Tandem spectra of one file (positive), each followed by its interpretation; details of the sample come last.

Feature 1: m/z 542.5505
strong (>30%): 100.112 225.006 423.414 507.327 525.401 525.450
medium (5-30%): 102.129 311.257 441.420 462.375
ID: Tentative composition C34H72NO3+. It comes off at 296 s.

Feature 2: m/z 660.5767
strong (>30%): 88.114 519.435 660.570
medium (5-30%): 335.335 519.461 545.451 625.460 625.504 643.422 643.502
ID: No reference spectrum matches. No confident formula. It comes off at 291 s.

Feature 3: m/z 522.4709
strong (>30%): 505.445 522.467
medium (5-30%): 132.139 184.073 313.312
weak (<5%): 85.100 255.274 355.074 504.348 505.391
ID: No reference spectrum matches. No confident formula. Losses from the precursor: NH3 to 505.445. Low-mass fragments fit 132.139 C7H18NO+, 85.100 C6H13+. It comes off at 288 s.

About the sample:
Source: Aedes albopictus
Treatment: short day photoperiod (8h light:16h dark), diapause
Method: QTOF positive mode
Material: eggs
Time: 11 days post-oviposition
Study: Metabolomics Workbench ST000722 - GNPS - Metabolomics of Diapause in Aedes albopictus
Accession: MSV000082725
